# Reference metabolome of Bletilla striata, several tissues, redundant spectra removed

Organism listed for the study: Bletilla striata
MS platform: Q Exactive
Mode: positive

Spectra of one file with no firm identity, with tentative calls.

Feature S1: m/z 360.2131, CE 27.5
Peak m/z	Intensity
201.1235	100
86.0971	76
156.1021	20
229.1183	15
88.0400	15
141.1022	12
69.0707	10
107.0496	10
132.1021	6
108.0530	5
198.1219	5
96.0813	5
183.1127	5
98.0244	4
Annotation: Tentatively Asp-Leu-Ile, CCC(C)C(NC(=O)C(CC(C)C)NC(=O)C(N)CC(=O)O)C(=O)O or a related isomer (C16H29N3O6, [M+H]+). Likely class: Polypeptides. Estimated probability 0.51.
Peaks: 69.0707 C5H9+; 86.0971 C5H12N+; 88.0400 C3H6NO2+; 96.0813 C6H10N+; 98.0244 C4H4NO2+; 107.0496 C7H7O+; 132.1021 C6H14NO2+; 141.1022 C7H13N2O+; 156.1021 C8H14NO2+; 183.1127 C9H15N2O2+ (loss of C7H15NO4); 201.1235 C9H17N2O3+ (loss of C7H13NO3); 229.1183 C10H17N2O4+ (loss of C6H13NO2)

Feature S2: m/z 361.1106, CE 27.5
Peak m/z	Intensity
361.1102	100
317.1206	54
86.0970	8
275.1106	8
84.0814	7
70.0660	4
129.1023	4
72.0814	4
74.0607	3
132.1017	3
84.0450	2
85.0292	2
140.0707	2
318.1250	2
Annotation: Ranked ion formulas (unconfirmed): C11H17N6O8+ (score 0.10, explains 75%). Losses from the precursor: CO2 to 317.1206, C3H2O3 to 275.1106. Fragments with one fitting formula: 129.1023 C6H13N2O+, 86.0970 C5H12N+, 84.0814 C5H10N+, 74.0607 C3H8NO+, 72.0814 C4H10N+.

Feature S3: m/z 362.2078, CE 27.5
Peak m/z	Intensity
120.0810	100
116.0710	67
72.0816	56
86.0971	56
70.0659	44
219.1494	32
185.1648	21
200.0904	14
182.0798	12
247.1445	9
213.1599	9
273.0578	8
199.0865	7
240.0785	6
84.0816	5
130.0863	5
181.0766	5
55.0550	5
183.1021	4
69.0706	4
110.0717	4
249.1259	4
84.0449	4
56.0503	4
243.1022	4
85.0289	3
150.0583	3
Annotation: Ion C19H28N3O4+, likely [M+H]+ of C19H27N3O4; structure open. Likely class: Carboxylic acids and derivatives. Estimated probability 0.87.
Peaks: 55.0550 C4H7+; 69.0706 C5H9+; 70.0659 C4H8N+; 72.0816 C4H10N+; 84.0816 C5H10N+; 86.0971 C5H12N+; 110.0717 C5H8N3+; 116.0710 C5H10NO2+; 120.0810 C8H10N+; 130.0863 C6H12NO2+; 181.0766 C12H9N2+ (loss of C7H19NO4); 183.1021 C10H15O3+ (loss of C9H13N3O); 185.1648 C10H21N2O+ (loss of C9H7NO3); 199.0865 C12H11N2O+ (loss of C7H17NO3); 213.1599 C11H21N2O2+ (loss of C8H7NO2); 219.1494 C13H19N2O+ (loss of C6H9NO3); 247.1445 C14H19N2O2+ (loss of C5H9NO2)
Ranked candidates for C19H27N3O4 [M+H]+: Val-Phe-Pro, CC(C)C(N)C(=O)NC(Cc1ccccc1)C(=O)N1CCCC1C(=O)O (0.43); not listed (0.57)

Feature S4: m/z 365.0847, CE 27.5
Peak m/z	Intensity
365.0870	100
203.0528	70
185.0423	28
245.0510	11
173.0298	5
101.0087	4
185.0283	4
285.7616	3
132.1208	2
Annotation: Tentatively Caffeic acid hexoside, O=C(C=Cc1ccc(O)c(O)c1)OC1OC(CO)C(O)C(O)C1O or a related isomer (C15H18O9, [M+Na]+). Estimated probability 0.70.
Peaks: 173.0298 C3H9O8+ (loss of C12H9NaO); 185.0423 C6H10NaO5+ (loss of C9H8O4); 203.0528 C6H12NaO6+ (loss of C9H6O3); 365.0870 C15H18NaO9+ precursor
Ranked candidates for C15H18O9 [M+Na]+: Caffeic acid hexoside, O=C(C=Cc1ccc(O)c(O)c1)OC1OC(CO)C(O)C(O)C1O (0.17); O=CC(OC(=O)C=Cc1ccc(O)c(O)c1)C(O)C(O)C(O)CO (0.04); not listed (0.79)

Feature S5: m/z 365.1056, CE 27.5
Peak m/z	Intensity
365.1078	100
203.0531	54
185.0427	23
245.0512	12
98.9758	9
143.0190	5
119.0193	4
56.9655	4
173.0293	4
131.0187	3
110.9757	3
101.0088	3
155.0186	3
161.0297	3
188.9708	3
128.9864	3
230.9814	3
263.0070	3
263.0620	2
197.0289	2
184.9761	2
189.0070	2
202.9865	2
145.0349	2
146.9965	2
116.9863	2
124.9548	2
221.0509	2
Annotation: Ion C12H22NaO11+, likely [M+Na]+ of C12H22O11; structure open. Estimated probability 0.74.
Peaks: 143.0190 C2H7O7+; 155.0186 C3H7O7+; 173.0293 C3H9O8+ (loss of C9H13NaO3); 185.0427 C6H10NaO5+ (loss of C6H12O6); 197.0289 C5H9O8+ (loss of C7H13NaO3); 203.0531 C6H12NaO6+ (loss of C6H10O5); 245.0512 C6H13O10+ (loss of C6H9NaO); 263.0620 C6H15O11+ (loss of C6H7Na); 365.1078 C12H22NaO11+ precursor

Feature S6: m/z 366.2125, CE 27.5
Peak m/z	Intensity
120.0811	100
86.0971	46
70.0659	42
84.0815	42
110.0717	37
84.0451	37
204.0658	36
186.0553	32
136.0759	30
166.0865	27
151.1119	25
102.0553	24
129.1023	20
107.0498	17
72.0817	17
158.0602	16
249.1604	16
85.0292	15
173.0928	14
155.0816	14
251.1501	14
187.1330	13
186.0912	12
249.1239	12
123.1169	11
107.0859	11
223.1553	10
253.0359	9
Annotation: Fragments with one fitting formula: 173.0928 C7H13N2O3+, 158.0602 C10H8NO+, 155.0816 C7H11N2O2+, 151.1119 C10H15O+, 136.0759 C8H10NO+, 129.1023 C6H13N2O+, 123.1169 C9H15+, 120.0811 C8H10N+, 110.0717 C5H8N3+, 107.0859 C8H11+, 107.0498 C7H7O+, 102.0553 C4H8NO2+, 86.0971 C5H12N+, 85.0292 C4H5O2+, 84.0815 C5H10N+, 84.0451 C4H6NO+. Possible markers: 136.0759 (tyrosine immonium), 120.0811 (phenylalanine immonium), 110.0717 (histidine immonium).

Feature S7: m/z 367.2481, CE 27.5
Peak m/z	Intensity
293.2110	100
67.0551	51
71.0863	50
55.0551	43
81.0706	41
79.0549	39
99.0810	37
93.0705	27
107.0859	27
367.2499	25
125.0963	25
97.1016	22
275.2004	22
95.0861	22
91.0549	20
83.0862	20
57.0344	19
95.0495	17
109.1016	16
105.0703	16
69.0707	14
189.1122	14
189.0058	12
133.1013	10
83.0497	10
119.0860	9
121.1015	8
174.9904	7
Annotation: Ion formula C21H35O5+; adduct and structure open. Estimated probability 0.96.
Peaks: 55.0551 C4H7+; 57.0344 C3H5O+; 67.0551 C5H7+; 69.0707 C5H9+; 71.0863 C5H11+; 79.0549 C6H7+; 81.0706 C6H9+; 83.0497 C5H7O+; 83.0862 C6H11+; 91.0549 C7H7+; 93.0705 C7H9+; 95.0495 C6H7O+; 95.0861 C7H11+; 97.1016 C7H13+; 99.0810 C6H11O+; 105.0703 C8H9+; 107.0859 C8H11+; 109.1016 C8H13+; 119.0860 C9H11+; 121.1015 C9H13+; 125.0963 C8H13O+; 133.1013 C10H13+; 189.1122 C9H17O4+ (loss of C12H18O); 367.2499 C21H35O5+ precursor

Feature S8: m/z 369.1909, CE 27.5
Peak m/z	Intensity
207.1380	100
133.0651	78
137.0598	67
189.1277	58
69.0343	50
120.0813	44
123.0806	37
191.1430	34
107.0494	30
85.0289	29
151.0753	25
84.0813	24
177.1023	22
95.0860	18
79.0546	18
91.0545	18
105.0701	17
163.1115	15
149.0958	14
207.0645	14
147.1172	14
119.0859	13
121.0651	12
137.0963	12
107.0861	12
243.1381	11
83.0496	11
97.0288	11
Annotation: Losses from the precursor: C6H10O5 to 207.1380, C6H12O6 to 189.1277. Fragments with one fitting formula: 147.1172 C11H15+, 137.0963 C9H13O+, 123.0806 C8H11O+, 121.0651 C8H9O+, 120.0813 C8H10N+, 119.0859 C9H11+, 107.0861 C8H11+, 107.0494 C7H7O+, 105.0701 C8H9+, 97.0288 C5H5O2+, 95.0860 C7H11+, 91.0545 C7H7+, 85.0289 C4H5O2+, 84.0813 C5H10N+, 83.0496 C5H7O+, 79.0546 C6H7+. Possible markers: 120.0813 (phenylalanine immonium), 91.0545 (benzyl or tropylium), 84.0813 (lysine or pipecolate immonium).

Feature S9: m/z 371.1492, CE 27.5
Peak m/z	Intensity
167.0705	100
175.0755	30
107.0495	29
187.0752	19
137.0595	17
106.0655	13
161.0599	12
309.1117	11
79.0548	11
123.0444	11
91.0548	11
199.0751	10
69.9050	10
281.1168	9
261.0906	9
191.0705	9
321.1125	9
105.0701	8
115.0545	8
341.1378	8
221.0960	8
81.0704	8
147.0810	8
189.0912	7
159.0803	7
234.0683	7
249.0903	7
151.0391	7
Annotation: Tentatively Simulanol, COc1cc(C2Oc3c(OC)cc(C=CCO)cc3C2CO)cc(OC)c1O or a related isomer (C21H24O7, [M+H-H2O]+). Estimated probability 0.51.
Peaks: 79.0548 C6H7+; 81.0704 C6H9+; 91.0548 C7H7+; 105.0701 C8H9+; 107.0495 C7H7O+; 115.0545 C9H7+; 123.0444 C7H7O2+; 137.0595 C8H9O2+; 147.0810 C10H11O+; 151.0391 C8H7O3+; 159.0803 C11H11O+; 161.0599 C10H9O2+; 167.0705 C9H11O3+; 175.0755 C11H11O2+ (loss of C10H12O4); 187.0752 C12H11O2+ (loss of C9H12O4); 189.0912 C12H13O2+ (loss of C9H10O4); 191.0705 C11H11O3+ (loss of C10H12O3); 199.0751 C13H11O2+ (loss of C8H12O4); 221.0960 C16H13O+ (loss of C5H10O5); 321.1125 C20H17O4+ (loss of CH6O2)
Ranked candidates for C21H24O7 [M+H-H2O]+: Simulanol, COc1cc(C2Oc3c(OC)cc(C=CCO)cc3C2CO)cc(OC)c1O (0.38); not listed (0.62)

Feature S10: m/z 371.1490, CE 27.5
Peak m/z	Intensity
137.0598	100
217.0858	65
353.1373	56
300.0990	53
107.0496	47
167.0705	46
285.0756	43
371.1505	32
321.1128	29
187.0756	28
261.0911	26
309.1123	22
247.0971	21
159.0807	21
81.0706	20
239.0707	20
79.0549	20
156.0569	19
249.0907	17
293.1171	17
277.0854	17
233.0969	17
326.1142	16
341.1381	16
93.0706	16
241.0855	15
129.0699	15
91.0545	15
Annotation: [M+H-H2O]+ of C21H24O7; best candidate, uncertain: Medioresil, COc1cc(C2OCC3C(c4cc(OC)c(O)c(OC)c4)OCC23)ccc1O. Estimated probability 0.52.
Peaks: 79.0549 C6H7+; 81.0706 C6H9+; 91.0545 C7H7+; 93.0706 C7H9+; 107.0496 C7H7O+; 129.0699 C10H9+; 137.0598 C8H9O2+; 156.0569 C11H8O+•; 159.0807 C11H11O+; 167.0705 C9H11O3+; 187.0756 C12H11O2+ (loss of C9H12O4); 217.0858 C13H13O3+ (loss of C8H10O3); 233.0969 C17H13O+ (loss of C4H10O5); 239.0707 C15H11O3+ (loss of C6H12O3); 247.0971 C14H15O4+ (loss of C7H8O2); 261.0911 C18H13O2+ (loss of C3H10O4); 309.1123 C19H17O4+ (loss of C2H6O2); 321.1128 C20H17O4+ (loss of CH6O2); 371.1505 C21H23O6+ precursor
Ranked candidates for C21H24O7 [M+H-H2O]+: Medioresil, COc1cc(C2OCC3C(c4cc(OC)c(O)c(OC)c4)OCC23)ccc1O (0.52); not listed (0.48)

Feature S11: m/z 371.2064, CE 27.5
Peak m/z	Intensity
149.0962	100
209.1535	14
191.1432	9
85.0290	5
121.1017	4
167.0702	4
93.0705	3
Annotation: Ion C19H31O7+, likely [M+H]+ of C19H30O7; structure open. Estimated probability 0.71.
Peaks: 85.0290 C4H5O2+; 121.1017 C9H13+; 149.0962 C10H13O+; 191.1432 C13H19O+ (loss of C6H12O6); 209.1535 C13H21O2+ (loss of C6H10O5)

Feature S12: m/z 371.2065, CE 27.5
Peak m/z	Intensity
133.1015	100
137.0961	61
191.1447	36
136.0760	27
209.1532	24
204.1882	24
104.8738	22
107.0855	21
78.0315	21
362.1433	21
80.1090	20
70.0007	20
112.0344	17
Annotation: Tentative composition C19H31O7+. Estimated probability 0.80.
Peaks: 107.0855 C8H11+; 133.1015 C10H13+; 137.0961 C9H13O+; 204.1882 C15H24+•

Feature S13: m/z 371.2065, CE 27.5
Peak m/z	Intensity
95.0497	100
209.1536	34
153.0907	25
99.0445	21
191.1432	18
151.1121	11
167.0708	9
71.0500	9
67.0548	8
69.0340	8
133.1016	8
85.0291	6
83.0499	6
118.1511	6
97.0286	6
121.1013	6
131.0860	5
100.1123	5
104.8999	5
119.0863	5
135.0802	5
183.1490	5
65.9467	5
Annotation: Ion C19H31O7+, likely [M+H]+ of C19H30O7; structure open. Estimated probability 0.84.
Peaks: 67.0548 C5H7+; 69.0340 C4H5O+; 71.0500 C4H7O+; 83.0499 C5H7O+; 85.0291 C4H5O2+; 95.0497 C6H7O+; 97.0286 C5H5O2+; 99.0445 C5H7O2+; 119.0863 C9H11+; 121.1013 C9H13+; 131.0860 C10H11+; 133.1016 C10H13+; 135.0802 C9H11O+; 151.1121 C10H15O+; 153.0907 C9H13O2+; 167.0708 C9H11O3+; 191.1432 C13H19O+ (loss of C6H12O6); 209.1536 C13H21O2+ (loss of C6H10O5)

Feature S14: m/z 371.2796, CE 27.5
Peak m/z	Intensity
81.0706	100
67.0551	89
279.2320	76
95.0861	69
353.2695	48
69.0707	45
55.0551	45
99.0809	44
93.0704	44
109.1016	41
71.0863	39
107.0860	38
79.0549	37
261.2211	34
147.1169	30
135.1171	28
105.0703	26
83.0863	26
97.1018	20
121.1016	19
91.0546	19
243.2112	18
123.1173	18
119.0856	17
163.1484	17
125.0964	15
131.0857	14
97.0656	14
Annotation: Ion C21H39O5+, likely [M+H]+ of C21H38O5; structure open. Estimated probability 0.71.
Peaks: 55.0551 C4H7+; 67.0551 C5H7+; 69.0707 C5H9+; 71.0863 C5H11+; 79.0549 C6H7+; 81.0706 C6H9+; 83.0863 C6H11+; 91.0546 C7H7+; 93.0704 C7H9+; 95.0861 C7H11+; 97.0656 C6H9O+; 97.1018 C7H13+; 99.0809 C6H11O+; 105.0703 C8H9+; 107.0860 C8H11+; 109.1016 C8H13+; 119.0856 C9H11+; 121.1016 C9H13+; 123.1173 C9H15+; 125.0964 C8H13O+; 131.0857 C10H11+; 135.1171 C10H15+; 147.1169 C11H15+; 163.1484 C12H19+; 243.2112 C18H27+ (loss of C3H12O5); 279.2320 C18H31O2+ (loss of C3H8O3); 353.2695 C21H37O4+ (loss of H2O)

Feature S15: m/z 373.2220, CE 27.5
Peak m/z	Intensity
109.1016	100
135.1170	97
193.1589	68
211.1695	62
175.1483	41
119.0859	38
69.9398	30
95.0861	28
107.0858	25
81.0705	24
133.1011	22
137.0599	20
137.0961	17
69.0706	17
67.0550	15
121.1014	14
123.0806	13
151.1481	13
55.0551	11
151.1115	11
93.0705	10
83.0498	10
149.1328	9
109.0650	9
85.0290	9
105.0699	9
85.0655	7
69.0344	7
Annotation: Ion C19H33O7+, likely [M+H]+ of C19H32O7; structure open. Likely class: Fatty Acyls. Estimated probability 0.96.
Peaks: 55.0551 C4H7+; 67.0550 C5H7+; 69.0344 C4H5O+; 69.0706 C5H9+; 81.0705 C6H9+; 83.0498 C5H7O+; 85.0290 C4H5O2+; 85.0655 C5H9O+; 93.0705 C7H9+; 95.0861 C7H11+; 105.0699 C8H9+; 107.0858 C8H11+; 109.0650 C7H9O+; 109.1016 C8H13+; 119.0859 C9H11+; 121.1014 C9H13+; 123.0806 C8H11O+; 133.1011 C10H13+; 135.1170 C10H15+; 137.0599 C8H9O2+; 137.0961 C9H13O+; 149.1328 C11H17+; 151.1115 C10H15O+; 151.1481 C11H19+; 175.1483 C13H19+ (loss of C6H14O7); 193.1589 C13H21O+ (loss of C6H12O6); 211.1695 C13H23O2+ (loss of C6H10O5)
Ranked candidates for C19H32O7 [M+H]+: CC1=CC(=O)CC(C)(C)C1CCC(C)OC1OC(CO)C(O)C(O)C1O (0.12); not listed (0.88)

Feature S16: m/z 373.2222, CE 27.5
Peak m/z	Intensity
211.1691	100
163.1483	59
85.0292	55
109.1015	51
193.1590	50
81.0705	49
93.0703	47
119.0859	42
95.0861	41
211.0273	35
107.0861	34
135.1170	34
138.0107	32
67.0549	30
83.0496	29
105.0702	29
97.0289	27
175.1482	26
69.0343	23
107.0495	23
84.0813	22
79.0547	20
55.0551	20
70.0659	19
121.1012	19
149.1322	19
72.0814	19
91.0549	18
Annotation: Losses from the precursor: C6H10O5 to 211.1691, C6H12O6 to 193.1590. Fragments with one fitting formula: 163.1483 C12H19+, 135.1170 C10H15+, 121.1012 C9H13+, 119.0859 C9H11+, 109.1015 C8H13+, 107.0861 C8H11+, 107.0495 C7H7O+, 105.0702 C8H9+, 97.0289 C5H5O2+, 95.0861 C7H11+, 93.0703 C7H9+, 91.0549 C7H7+, 84.0813 C5H10N+, 83.0496 C5H7O+, 81.0705 C6H9+, 79.0547 C6H7+, 72.0814 C4H10N+, 67.0549 C5H7+. Possible markers: 91.0549 (benzyl or tropylium), 84.0813 (lysine or pipecolate immonium).

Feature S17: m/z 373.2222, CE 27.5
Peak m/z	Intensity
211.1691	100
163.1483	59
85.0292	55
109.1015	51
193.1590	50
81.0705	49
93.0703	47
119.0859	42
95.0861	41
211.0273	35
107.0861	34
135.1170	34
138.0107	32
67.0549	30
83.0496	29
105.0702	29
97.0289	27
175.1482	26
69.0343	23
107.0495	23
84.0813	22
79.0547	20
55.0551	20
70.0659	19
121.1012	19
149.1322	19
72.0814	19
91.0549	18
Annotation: Losses from the precursor: C6H10O5 to 211.1691, C6H12O6 to 193.1590. Fragments with one fitting formula: 163.1483 C12H19+, 135.1170 C10H15+, 121.1012 C9H13+, 119.0859 C9H11+, 109.1015 C8H13+, 107.0861 C8H11+, 107.0495 C7H7O+, 105.0702 C8H9+, 97.0289 C5H5O2+, 95.0861 C7H11+, 93.0703 C7H9+, 91.0549 C7H7+, 84.0813 C5H10N+, 83.0496 C5H7O+, 81.0705 C6H9+, 79.0547 C6H7+, 72.0814 C4H10N+, 67.0549 C5H7+. Possible markers: 91.0549 (benzyl or tropylium), 84.0813 (lysine or pipecolate immonium).

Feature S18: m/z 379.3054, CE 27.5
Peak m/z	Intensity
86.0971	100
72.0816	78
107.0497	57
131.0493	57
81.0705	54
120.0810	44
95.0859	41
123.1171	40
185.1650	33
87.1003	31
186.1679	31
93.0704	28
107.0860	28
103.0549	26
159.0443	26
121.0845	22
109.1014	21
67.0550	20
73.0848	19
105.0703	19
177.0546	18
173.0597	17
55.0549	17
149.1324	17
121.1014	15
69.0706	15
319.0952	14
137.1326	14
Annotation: Fragments with one fitting formula: 137.1326 C10H17+, 123.1171 C9H15+, 121.1014 C9H13+, 120.0810 C8H10N+, 109.1014 C8H13+, 107.0860 C8H11+, 107.0497 C7H7O+, 105.0703 C8H9+, 103.0549 C8H7+, 95.0859 C7H11+, 93.0704 C7H9+, 86.0971 C5H12N+, 81.0705 C6H9+, 69.0706 C5H9+, 55.0549 C4H7+. Possible markers: 120.0810 (phenylalanine immonium), 86.0971 (leucine or isoleucine immonium).

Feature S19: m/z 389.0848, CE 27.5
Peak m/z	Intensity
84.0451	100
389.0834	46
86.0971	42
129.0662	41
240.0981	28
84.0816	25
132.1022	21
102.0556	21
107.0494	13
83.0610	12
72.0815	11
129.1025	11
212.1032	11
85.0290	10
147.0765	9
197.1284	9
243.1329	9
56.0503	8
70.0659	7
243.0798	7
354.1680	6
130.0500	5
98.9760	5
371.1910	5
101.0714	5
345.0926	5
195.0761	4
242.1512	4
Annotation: Fragments with one fitting formula: 147.0765 C5H11N2O3+, 132.1022 C6H14NO2+, 130.0500 C5H8NO3+, 129.1025 C6H13N2O+, 129.0662 C5H9N2O2+, 107.0494 C7H7O+, 102.0556 C4H8NO2+, 86.0971 C5H12N+, 85.0290 C4H5O2+, 84.0816 C5H10N+, 84.0451 C4H6NO+, 83.0610 C4H7N2+, 72.0815 C4H10N+. Possible markers: 86.0971 (leucine or isoleucine immonium), 84.0816 (lysine or pipecolate immonium), 84.0451 (glutamate or glutamine fragment).
